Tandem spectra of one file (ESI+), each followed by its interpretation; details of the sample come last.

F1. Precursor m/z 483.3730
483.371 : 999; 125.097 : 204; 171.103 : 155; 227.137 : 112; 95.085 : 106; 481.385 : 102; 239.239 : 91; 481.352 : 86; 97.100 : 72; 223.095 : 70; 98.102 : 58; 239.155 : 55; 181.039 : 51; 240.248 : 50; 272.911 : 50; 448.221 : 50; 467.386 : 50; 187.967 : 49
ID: By mass alone: 171.103 C9H15O3+. No formula scored well. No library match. Retention 7.4 min.

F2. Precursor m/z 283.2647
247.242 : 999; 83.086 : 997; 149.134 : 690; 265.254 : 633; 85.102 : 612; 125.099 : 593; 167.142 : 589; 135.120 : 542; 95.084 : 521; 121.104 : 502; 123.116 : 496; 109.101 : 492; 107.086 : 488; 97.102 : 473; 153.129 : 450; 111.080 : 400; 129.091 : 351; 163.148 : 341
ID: Precursor loses H2O to 265.254. Fragment formulas: 265.254 C18H33O+, 247.242 C18H31+, 83.086 C6H11+. Ion formula C18H35O2+; adduct and structure open. Possibly formed in the source. Retention 7.3 min.

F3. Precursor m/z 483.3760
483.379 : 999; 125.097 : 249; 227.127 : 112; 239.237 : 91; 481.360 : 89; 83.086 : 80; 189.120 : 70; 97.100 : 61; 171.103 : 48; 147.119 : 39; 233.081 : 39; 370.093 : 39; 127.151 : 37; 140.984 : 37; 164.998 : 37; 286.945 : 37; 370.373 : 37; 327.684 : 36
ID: By mass alone: 171.103 C9H15O3+, 83.086 C6H11+. No formula scored well. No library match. Retention 7.4 min.

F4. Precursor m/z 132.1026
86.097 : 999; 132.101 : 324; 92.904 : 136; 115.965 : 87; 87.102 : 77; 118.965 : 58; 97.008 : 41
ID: Precursor loses CH2O2 to 86.097. Likely formula C6H13NO2 ([M+H]+, ion C6H14NO2+). This scan alone may not settle the call. Retention 7.2 min.
Candidates for C6H13NO2 [M+H]+, with the chance of each: Leucine, CC(C)CC(N)C(=O)O (47%); Isoleucine, CCC(C)C(N)C(=O)O (6%); other (47%)

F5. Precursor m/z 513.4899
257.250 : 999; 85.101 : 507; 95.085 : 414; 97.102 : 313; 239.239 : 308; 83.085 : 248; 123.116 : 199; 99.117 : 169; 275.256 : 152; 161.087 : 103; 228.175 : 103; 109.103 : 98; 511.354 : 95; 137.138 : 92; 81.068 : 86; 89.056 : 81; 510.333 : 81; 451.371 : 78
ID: Ion formula C32H65O4+; adduct and structure open. This scan alone may not settle the call. Retention 7.2 min.

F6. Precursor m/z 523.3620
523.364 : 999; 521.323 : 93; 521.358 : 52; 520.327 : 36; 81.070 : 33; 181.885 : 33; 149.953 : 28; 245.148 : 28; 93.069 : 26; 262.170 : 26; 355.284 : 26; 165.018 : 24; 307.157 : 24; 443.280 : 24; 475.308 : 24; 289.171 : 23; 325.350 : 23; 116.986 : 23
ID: Tentative composition C28H52NaO7+. This scan alone may not settle the call. Retention 7.4 min.

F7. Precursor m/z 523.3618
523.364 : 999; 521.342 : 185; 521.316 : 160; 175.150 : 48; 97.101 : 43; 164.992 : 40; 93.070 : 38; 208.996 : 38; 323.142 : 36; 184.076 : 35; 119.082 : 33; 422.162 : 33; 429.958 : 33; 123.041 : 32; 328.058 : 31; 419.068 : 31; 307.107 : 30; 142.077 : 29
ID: Tentative composition C28H52NaO7+. This scan alone may not settle the call. Retention 7.4 min.

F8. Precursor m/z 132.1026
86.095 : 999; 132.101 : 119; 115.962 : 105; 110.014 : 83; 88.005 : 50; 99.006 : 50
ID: Ion formula C6H14NO2+; adduct and structure open. This scan alone may not settle the call. Retention 7.3 min.

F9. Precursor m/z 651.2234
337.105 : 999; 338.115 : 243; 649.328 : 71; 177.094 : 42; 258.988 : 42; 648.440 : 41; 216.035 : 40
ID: Tentative composition C36H36NaO10+. Retention 7.4 min.

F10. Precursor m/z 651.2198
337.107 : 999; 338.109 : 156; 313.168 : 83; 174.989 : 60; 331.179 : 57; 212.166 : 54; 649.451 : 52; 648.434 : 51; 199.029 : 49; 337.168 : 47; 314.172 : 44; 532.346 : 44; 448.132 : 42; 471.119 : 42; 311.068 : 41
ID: Ion formula C36H36NaO10+; adduct and structure open. This scan alone may not settle the call. Retention 7.2 min.

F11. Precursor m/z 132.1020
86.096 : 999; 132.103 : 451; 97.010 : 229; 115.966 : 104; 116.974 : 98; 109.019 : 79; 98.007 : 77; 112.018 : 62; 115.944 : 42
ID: Precursor loses CH2O2 to 86.096. [M+H]+ of C6H13NO2; a weak lead is Leucine, CC(C)CC(N)C(=O)O or something close to it. Retention 7.4 min.
Candidates for C6H13NO2 [M+H]+, with the chance of each: Leucine, CC(C)CC(N)C(=O)O (51%); Isoleucine, CCC(C)C(N)C(=O)O (7%); other (42%)

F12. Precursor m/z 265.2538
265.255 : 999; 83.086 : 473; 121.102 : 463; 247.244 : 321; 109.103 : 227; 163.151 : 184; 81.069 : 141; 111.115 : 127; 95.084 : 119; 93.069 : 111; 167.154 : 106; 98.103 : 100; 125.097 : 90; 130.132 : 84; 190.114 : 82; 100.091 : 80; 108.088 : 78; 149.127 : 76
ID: Precursor loses H2O to 247.244. Assigned ions: 247.244 C18H31+, 125.097 C8H13O+, 121.102 C9H13+, 83.086 C6H11+, 81.069 C6H9+. Ion formula C18H33O+; adduct and structure open. Possibly formed in the source. Retention 7.3 min.

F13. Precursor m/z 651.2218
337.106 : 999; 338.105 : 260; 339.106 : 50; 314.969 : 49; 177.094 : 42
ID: Tentative composition C36H36NaO10+. Retention 7.5 min.

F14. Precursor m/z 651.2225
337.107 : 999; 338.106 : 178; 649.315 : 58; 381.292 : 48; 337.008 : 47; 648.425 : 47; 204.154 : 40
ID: Tentative composition C36H36NaO10+. Retention 7.4 min.

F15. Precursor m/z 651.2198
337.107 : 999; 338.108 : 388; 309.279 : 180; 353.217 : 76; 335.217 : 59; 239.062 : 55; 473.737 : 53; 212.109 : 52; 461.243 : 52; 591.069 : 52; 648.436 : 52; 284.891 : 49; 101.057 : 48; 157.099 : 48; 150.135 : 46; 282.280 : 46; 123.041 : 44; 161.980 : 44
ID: Ion formula C36H36NaO10+; adduct and structure open. This scan alone may not settle the call. Retention 7.3 min.

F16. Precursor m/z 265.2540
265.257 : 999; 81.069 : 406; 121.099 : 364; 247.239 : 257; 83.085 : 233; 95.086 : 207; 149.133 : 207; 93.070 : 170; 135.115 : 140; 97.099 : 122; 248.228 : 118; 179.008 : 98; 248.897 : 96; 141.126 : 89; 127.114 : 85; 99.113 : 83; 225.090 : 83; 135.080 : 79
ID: Precursor loses NH3 to 248.228. By mass alone: 149.133 C11H17+, 95.086 C7H11+, 93.070 C7H9+, 83.085 C6H11+. No formula scored well. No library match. Retention 7.3 min.

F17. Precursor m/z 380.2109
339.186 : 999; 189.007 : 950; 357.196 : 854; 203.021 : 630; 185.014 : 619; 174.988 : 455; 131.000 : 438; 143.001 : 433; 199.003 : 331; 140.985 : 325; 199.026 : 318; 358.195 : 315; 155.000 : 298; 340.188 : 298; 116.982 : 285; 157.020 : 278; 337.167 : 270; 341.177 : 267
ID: Likely metal adduct ion. Retention 7.3 min.

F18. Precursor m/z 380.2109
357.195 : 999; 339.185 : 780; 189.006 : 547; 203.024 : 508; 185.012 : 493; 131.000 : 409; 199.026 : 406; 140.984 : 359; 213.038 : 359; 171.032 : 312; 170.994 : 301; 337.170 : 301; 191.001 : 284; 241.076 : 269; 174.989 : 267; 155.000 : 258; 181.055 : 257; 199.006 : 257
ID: Likely metal adduct ion. Retention 7.3 min.

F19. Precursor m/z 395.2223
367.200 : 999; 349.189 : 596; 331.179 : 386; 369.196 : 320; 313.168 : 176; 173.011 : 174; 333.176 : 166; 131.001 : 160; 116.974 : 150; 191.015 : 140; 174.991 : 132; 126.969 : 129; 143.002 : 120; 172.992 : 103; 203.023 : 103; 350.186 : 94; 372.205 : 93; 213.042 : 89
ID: Reads as iron adduct ion (FeC17H38N3O2Na+). Retention 7.2 min.

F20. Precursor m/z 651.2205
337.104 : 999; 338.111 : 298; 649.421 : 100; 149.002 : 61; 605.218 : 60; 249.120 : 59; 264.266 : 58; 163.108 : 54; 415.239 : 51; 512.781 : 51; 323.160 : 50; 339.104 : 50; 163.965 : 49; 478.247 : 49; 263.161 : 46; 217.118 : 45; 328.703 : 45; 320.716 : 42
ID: Ion formula C36H36NaO10+; adduct and structure open. This scan alone may not settle the call. Retention 7.4 min.

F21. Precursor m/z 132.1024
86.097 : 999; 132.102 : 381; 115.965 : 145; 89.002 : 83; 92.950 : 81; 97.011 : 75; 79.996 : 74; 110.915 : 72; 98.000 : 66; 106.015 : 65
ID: Precursor loses CH2O2 to 86.097. [M+H]+ of C6H13NO2; a weak lead is Leucine, CC(C)CC(N)C(=O)O or something close to it. Retention 7.4 min.
Candidates for C6H13NO2 [M+H]+, with the chance of each: Leucine, CC(C)CC(N)C(=O)O (51%); Isoleucine, CCC(C)C(N)C(=O)O (7%); other (42%)

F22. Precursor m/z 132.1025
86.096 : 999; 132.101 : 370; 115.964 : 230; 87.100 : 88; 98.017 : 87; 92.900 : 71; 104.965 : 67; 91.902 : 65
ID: Precursor loses CH2O2 to 86.096. [M+H]+ of C6H13NO2; a weak lead is Leucine, CC(C)CC(N)C(=O)O or something close to it. Likely class: Carboxylic acids and derivatives. Retention 7.2 min.
Candidates for C6H13NO2 [M+H]+, with the chance of each: Leucine, CC(C)CC(N)C(=O)O (51%); Isoleucine, CCC(C)C(N)C(=O)O (7%); other (42%)

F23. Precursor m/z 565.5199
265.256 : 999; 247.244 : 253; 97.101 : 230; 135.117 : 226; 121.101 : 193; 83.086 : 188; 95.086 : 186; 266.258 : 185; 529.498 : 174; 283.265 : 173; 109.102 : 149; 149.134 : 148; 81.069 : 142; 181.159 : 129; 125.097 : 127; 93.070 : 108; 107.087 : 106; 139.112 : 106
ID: Precursor loses 2 H2O to 529.498. Ion formula C36H69O4+; adduct and structure open. Retention 7.3 min.

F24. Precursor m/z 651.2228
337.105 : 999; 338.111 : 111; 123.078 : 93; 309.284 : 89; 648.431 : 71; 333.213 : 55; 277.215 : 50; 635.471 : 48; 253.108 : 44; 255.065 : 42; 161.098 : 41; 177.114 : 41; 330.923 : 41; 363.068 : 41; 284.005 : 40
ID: Fragment formulas: 337.105 C18H18NaO5+, 253.108 C13H17O5+, 123.078 C6H12NaO+. Tentative composition C36H36NaO10+. Retention 7.3 min.

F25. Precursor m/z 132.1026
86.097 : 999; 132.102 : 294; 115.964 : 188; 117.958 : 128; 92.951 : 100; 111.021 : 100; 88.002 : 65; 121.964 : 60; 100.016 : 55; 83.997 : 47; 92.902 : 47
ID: Precursor loses CH2O2 to 86.097. Likely formula C6H13NO2 ([M+H]+, ion C6H14NO2+). This scan alone may not settle the call. Retention 7.5 min.
Candidates for C6H13NO2 [M+H]+, with the chance of each: Leucine, CC(C)CC(N)C(=O)O (12%); Isoleucine, CCC(C)C(N)C(=O)O (6%); Norleucine, CCCCC(N)C(=O)O (4%); other (78%)

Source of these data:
Organism: Homo sapiens
Acquired on: maXis
Material: stool
Extract: ethanol extraction
Clinical group: rotavirus vaccine non-responder
Recent antibiotic use: <1 month
Project: CMI - UVA Fecal Metabolomics 10.11.2018
MassIVE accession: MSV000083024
